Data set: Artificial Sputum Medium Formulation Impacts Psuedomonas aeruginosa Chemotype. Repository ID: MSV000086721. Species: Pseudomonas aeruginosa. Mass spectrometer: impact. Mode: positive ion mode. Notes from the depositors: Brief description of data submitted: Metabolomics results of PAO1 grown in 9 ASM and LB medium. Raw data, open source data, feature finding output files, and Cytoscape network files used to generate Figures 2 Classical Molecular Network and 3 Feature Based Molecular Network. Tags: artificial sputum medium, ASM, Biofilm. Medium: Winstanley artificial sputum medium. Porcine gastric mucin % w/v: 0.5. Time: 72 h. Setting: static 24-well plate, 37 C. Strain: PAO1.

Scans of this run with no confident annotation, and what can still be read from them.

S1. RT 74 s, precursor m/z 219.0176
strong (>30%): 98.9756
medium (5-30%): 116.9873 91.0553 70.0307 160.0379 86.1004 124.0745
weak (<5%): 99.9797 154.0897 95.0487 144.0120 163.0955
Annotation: Likely inorganic or metal-containing ion. Estimated probability 0.80.

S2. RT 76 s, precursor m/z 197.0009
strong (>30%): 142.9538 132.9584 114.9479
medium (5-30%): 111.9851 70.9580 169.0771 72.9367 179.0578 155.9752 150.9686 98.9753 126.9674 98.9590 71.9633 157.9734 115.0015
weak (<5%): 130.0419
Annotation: Likely inorganic or metal-containing ion. Estimated probability 0.80.

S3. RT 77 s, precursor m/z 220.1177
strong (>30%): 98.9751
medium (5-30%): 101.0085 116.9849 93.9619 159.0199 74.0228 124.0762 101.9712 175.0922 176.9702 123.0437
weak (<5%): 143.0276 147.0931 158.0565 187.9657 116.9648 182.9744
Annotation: Tentative composition C9H18NO5+. Some main peaks are unassigned, so the spectrum may be mixed.

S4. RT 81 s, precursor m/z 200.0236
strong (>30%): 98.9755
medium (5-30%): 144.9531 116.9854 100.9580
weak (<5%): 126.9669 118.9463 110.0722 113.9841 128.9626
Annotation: Likely inorganic or metal-containing ion. Estimated probability 0.80.

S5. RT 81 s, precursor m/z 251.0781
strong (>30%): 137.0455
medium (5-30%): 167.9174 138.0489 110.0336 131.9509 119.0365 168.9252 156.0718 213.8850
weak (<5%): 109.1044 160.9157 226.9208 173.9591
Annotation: Likely formula C10H10N4O4 ([M+H]+, ion C10H11N4O4+). A better scan would help confirm this. Estimated probability 0.80.
Assigned peaks: 137.0455 C5H5N4O+
Structure candidates for C10H10N4O4 [M+H]+, most likely first: O=c1[nH]cnc2c1ncn2C1OC(CO)=CC1O 7% | O=c1[nH]cnc2c1ncn2C1C=C(O)C(CO)O1 (in silico) 4% | none of these 89%

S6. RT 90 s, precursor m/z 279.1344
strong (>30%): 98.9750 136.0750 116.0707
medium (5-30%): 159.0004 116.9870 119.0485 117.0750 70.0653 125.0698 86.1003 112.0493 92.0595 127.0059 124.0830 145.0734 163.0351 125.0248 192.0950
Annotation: Ion formula C14H19N2O4+; adduct and structure open. A better scan would help confirm this. Some main peaks are unassigned, so the spectrum may be mixed.

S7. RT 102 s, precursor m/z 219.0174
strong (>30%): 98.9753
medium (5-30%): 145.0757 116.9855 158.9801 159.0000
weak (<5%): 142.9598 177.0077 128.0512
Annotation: Likely inorganic or metal-containing ion. Estimated probability 0.80.

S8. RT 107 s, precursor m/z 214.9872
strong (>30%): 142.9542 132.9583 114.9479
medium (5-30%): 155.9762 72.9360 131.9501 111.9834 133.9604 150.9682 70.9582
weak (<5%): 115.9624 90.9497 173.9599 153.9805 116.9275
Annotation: Likely inorganic or metal-containing ion. Estimated probability 0.80.

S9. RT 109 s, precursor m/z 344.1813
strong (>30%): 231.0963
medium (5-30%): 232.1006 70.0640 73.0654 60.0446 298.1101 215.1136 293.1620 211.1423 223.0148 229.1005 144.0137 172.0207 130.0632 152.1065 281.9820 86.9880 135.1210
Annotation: [M+H]+ of C15H25N3O6; a weak lead is Ile-Pro-Asp, CCC(C)C(N)C(=O)N1CCCC1C(=O)NC(CC(=O)O)C(=O)O or something close to it. Estimated probability 0.50.
Assigned peaks: 60.0446 C2H6NO+ | 73.0654 C4H9O+ | 152.1065 C9H14NO+ | 231.0963 C9H15N2O5+
Structure candidates for C15H25N3O6 [M+H]+, most likely first: Ile-Pro-Asp, CCC(C)C(N)C(=O)N1CCCC1C(=O)NC(CC(=O)O)C(=O)O 40% | Leu-Pro-Asp, CC(C)CC(N)C(=O)N1CCCC1C(=O)NC(CC(=O)O)C(=O)O 6% | none of these 54%

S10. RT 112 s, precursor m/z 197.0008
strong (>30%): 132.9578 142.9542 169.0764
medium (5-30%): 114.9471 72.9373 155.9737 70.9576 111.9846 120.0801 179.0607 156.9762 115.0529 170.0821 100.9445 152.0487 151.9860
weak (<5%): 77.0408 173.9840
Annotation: Likely inorganic or metal-containing ion. Estimated probability 0.80.

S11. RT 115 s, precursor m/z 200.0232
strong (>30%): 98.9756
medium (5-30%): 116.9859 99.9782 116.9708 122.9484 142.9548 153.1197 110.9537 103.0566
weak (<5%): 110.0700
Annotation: Likely inorganic or metal-containing ion. Estimated probability 0.80.

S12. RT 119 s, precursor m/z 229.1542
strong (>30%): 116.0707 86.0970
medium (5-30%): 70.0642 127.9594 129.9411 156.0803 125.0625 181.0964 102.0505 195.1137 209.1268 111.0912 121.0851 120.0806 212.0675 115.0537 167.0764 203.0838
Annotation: [M+H]+ of C11H20N2O3; a weak lead is H-Ile-Pro-OH, CCC(C)C(N)C(=O)N1CCCC1C(=O)O or something close to it. Estimated probability 0.56.
Assigned peaks: 70.0642 C4H8N+ | 86.0970 C5H12N+ | 111.0912 C6H11N2+ | 115.0537 C9H7+ | 116.0707 C5H10NO2+ | 120.0806 C8H10N+ | 121.0851 C5H13O3+ | 181.0964 C9H13N2O2+ (loss of C2H8O)
Structure candidates for C11H20N2O3 [M+H]+, most likely first: H-Ile-Pro-OH, CCC(C)C(N)C(=O)N1CCCC1C(=O)O 37% | Leucylproline, CC(C)CC(N)C(=O)N1CCCC1C(=O)O 13% | none of these 50%

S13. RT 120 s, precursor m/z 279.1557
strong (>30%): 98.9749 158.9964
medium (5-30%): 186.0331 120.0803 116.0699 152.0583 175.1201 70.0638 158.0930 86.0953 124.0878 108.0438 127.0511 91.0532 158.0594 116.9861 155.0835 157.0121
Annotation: Fragments with one fitting formula: 120.0803 C8H10N+, 116.0699 C5H10NO2+.

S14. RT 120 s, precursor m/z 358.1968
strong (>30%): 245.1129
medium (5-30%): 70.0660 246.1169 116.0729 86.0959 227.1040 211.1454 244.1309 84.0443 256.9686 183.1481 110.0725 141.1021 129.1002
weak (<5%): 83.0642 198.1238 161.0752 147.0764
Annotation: [M+H]+ of C16H27N3O6; a weak lead is Ile-Pro-Glu, CCC(C)C(N)C(=O)N1CCCC1C(=O)NC(CCC(=O)O)C(=O)O or something close to it. Estimated probability 0.50.
Assigned peaks: 70.0660 C4H8N+ | 84.0443 C4H6NO+ | 86.0959 C5H12N+ | 141.1021 C7H13N2O+ | 147.0764 C5H11N2O3+ | 183.1481 C10H19N2O+ | 198.1238 C9H16N3O2+ | 245.1129 C10H17N2O5+
Structure candidates for C16H27N3O6 [M+H]+, most likely first: Ile-Pro-Glu, CCC(C)C(N)C(=O)N1CCCC1C(=O)NC(CCC(=O)O)C(=O)O 10% | Leu-Pro-Glu, CC(C)CC(N)C(=O)N1CCCC1C(=O)NC(CCC(=O)O)C(=O)O 9% | CCC(C)C(N)C(=O)N1CCCC1C(=O)NC(C(=O)O)C(C)C(=O)O (in silico) 5% | none of these 76%

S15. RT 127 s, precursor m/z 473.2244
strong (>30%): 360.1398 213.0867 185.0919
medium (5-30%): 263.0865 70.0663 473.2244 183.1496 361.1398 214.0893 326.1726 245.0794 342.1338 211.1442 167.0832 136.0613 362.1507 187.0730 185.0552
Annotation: Likely formula C20H32N4O9 ([M+H]+, ion C20H33N4O9+). Estimated probability 0.82.
Assigned peaks: 183.1496 C10H19N2O+ | 185.0552 C7H9N2O4+ | 185.0919 C8H13N2O3+ | 211.1442 C11H19N2O2+ | 213.0867 C9H13N2O4+ | 263.0865 C9H15N2O7+ | 342.1338 C19H20NO5+ | 360.1398 C14H22N3O8+ | 361.1398 C18H21N2O6+ | 473.2244 precursor
Structure candidates for C20H32N4O9 [M+H]+, most likely first: CCC(C)C(N)C(=O)N1CCCC1C(=O)NC(CC(=O)O)C(=O)NC(CCC(=O)O)C(=O)O (in silico) 11% | CC(C)CC(N)C(=O)N1CCCC1C(=O)NC(CC(=O)O)C(=O)NC(CCC(=O)O)C(=O)O (in silico) 6% | none of these 83%

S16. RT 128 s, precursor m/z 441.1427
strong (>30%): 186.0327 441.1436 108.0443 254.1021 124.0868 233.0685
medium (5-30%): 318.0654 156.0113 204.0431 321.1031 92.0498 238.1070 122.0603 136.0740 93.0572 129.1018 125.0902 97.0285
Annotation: Likely Cc1cc(C)nc(NS(=O)(=O)c2ccc(NC3OC(CO)C(O)C(O)C3O)cc2)n1 (C18H24N4O7S, [M+H]+). Estimated probability 0.74.
Assigned peaks: 92.0498 C6H6N+ | 97.0285 C5H5O2+ | 108.0443 C6H6NO+ | 122.0603 C7H8NO+ | 124.0868 C6H10N3+ (piece *Nc1nc(C)cc(C)n1) | 129.1018 C6H13N2O+ | 156.0113 C6H6NO2S+ | 204.0431 C6H10N3O3S+ | 233.0685 C12H11NO4+• | 238.1070 C12H16NO4+ | 254.1021 C12H16NO5+ (piece *c1ccc(NC2OC(CO)C(O)C(O)C2O)cc1) | 318.0654 C12H16NO7S+ (piece *S(=O)(=O)c1ccc(NC2OC(CO)C(O)C(O)C2O)cc1) | 321.1031 C16H19NO4S+• | 441.1436 precursor
Structure candidates for C18H24N4O7S [M+H]+, most likely first: Cc1cc(C)nc(NS(=O)(=O)c2ccc(NC3OC(CO)C(O)C(O)C3O)cc2)n1 74% | none of these 26%

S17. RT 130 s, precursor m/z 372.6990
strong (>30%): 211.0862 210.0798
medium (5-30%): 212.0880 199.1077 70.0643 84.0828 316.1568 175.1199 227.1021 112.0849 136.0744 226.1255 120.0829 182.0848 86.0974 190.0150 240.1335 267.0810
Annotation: Fragments with one fitting formula: 70.0643 C4H8N+.

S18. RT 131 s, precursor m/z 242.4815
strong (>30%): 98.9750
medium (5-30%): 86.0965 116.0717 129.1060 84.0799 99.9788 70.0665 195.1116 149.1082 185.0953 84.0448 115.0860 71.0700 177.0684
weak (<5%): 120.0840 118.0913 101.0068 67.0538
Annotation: Unknown.

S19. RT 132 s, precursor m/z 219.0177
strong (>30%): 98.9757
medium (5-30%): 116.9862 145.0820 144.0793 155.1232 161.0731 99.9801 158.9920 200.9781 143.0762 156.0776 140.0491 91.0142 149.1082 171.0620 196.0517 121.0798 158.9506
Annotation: Likely inorganic or metal-containing ion. Estimated probability 0.80.

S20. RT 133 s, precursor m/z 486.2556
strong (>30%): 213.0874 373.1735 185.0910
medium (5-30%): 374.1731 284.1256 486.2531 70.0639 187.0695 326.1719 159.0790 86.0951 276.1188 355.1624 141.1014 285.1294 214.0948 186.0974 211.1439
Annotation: Likely formula C21H35N5O8 ([M+H]+, ion C21H36N5O8+). Estimated probability 0.86.
Assigned peaks: 141.1014 C7H13N2O+ | 159.0790 C9H9N3+• | 185.0910 C8H13N2O3+ | 187.0695 C5H9N5O3+• | 211.1439 C11H19N2O2+ | 213.0874 C9H13N2O4+ | 276.1188 C10H18N3O6+ | 284.1256 C14H20O6+• | 486.2531 precursor

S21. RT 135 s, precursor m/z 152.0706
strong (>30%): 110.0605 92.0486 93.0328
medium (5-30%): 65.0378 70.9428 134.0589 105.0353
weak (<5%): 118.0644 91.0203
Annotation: Likely Acetaminophen, CC(=O)Nc1ccc(O)cc1 (C8H9NO2, [M+H]+). Estimated probability 0.89.
Assigned peaks: 65.0378 C5H5+ (loss of C3H5NO2) | 92.0486 C6H6N+ (loss of C2H4O2) | 93.0328 C6H5O+ (piece *c1ccc(O)cc1) | 110.0605 C6H8NO+ (loss of C2H2O) | 134.0589 C8H8NO+ (loss of H2O)
Structure candidates for C8H9NO2 [M+H]+, most likely first: Acetaminophen, CC(=O)Nc1ccc(O)cc1 89% | none of these 11%

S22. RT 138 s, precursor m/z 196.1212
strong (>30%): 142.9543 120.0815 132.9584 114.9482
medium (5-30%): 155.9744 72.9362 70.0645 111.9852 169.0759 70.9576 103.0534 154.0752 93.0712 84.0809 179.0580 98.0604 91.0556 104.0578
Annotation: Precursor loses C3H6 to 154.0752. Fragments with one fitting formula: 120.0815 C8H10N+.

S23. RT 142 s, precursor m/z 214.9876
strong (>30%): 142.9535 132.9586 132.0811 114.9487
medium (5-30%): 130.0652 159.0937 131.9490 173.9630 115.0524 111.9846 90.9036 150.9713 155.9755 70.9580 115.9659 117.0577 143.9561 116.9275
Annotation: Likely iron adduct ion: FeC6H9NO4+. Estimated probability 0.87.

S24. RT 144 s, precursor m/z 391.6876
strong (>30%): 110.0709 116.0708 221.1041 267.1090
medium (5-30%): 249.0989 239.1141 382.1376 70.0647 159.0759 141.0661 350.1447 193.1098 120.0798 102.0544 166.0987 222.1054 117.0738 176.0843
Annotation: Fragments with one fitting formula: 159.0759 C6H11N2O3+, 116.0708 C5H10NO2+, 110.0709 C5H8N3+, 102.0544 C4H8NO2+, 70.0647 C4H8N+.

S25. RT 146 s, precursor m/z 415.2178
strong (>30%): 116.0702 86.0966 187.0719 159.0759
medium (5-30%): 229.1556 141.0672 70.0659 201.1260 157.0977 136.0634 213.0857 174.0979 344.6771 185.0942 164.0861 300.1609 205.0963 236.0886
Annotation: Tentative composition C18H31N4O7+. Estimated probability 0.64.
Assigned peaks: 70.0659 C4H8N+ | 86.0966 C5H12N+ | 116.0702 C5H10NO2+ | 157.0977 C7H13N2O2+ | 159.0759 C6H11N2O3+ | 187.0719 C7H11N2O4+ | 205.0963 C11H13N2O2+
